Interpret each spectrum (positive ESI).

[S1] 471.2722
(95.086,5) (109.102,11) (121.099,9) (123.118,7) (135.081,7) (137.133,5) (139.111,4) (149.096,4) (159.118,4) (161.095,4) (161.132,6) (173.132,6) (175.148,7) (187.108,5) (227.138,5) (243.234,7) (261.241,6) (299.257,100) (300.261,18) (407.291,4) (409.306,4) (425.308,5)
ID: Likely the lipid LPG 15:0 (C21H43O9P, [M+H]+). (p = 0.74). Eluted at 334 s.

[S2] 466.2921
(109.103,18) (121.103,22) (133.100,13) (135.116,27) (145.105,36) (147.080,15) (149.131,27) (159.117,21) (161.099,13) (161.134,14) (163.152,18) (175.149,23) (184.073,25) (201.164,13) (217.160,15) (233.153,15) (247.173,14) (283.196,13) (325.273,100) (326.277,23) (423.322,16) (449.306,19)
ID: Losses from the precursor: C2H8NO4P to 325.273. Best ion formula, uncertain: C22H45NO7P+. Eluted at 348 s.

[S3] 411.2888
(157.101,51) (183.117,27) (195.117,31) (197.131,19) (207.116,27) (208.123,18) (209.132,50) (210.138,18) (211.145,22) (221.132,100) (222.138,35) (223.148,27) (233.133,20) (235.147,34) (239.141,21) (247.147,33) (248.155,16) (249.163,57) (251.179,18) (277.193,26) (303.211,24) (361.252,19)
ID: Best ion formula, uncertain: C27H39O3+. Another ion of the same compound would help confirm this. (p = 0.87). Eluted at 352 s.

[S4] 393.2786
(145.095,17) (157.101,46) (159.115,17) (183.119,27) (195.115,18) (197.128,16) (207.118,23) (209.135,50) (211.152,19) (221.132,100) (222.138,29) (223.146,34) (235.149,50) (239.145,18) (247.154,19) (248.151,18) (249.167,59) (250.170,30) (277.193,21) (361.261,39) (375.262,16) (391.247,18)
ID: The ion is C27H37O2+. Much of the strong signal is not assigned to this ion. Eluted at 352 s.

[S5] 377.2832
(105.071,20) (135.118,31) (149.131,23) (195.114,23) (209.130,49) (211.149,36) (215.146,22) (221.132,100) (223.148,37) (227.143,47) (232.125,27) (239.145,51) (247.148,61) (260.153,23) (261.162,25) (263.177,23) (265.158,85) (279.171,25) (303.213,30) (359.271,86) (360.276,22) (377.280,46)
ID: Best ion formula, uncertain: C27H37O+. Eluted at 353 s.

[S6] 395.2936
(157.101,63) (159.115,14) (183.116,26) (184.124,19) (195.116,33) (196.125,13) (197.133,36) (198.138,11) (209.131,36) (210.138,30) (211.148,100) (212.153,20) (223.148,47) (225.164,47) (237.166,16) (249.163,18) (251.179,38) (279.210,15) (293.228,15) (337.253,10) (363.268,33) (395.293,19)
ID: Losses from the precursor: CH4O to 363.268. Best ion formula, uncertain: C27H39O2+. Another ion of the same compound would help confirm this. (p = 0.85). Eluted at 358 s.

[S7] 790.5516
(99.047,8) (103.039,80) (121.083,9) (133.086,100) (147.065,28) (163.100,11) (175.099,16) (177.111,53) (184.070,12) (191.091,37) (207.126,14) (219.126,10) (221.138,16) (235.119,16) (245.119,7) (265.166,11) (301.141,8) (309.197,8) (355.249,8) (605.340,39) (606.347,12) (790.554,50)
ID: By mass alone: 103.039 C4H7O3+. Eluted at 384 s.

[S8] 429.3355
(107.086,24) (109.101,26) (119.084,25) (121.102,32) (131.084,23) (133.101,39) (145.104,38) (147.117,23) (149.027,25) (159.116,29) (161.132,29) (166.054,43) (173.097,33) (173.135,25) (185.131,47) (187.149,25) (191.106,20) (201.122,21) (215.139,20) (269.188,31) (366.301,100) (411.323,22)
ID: By mass alone: 161.132 C12H17+, 159.116 C12H15+, 147.117 C11H15+, 133.101 C10H13+, 121.102 C9H13+, 109.101 C8H13+, 107.086 C8H11+. Eluted at 395 s.

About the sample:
Organism: Atta texana
Mass spectrometer: maXis
Method: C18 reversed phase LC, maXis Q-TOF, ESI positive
Extract: dichloromethane-methanol (2:1)
Material: ant trash material
Setting: trash location TT
Data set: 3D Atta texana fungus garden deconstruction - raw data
Tags: Atta texana, Fungus-growing Atta texana
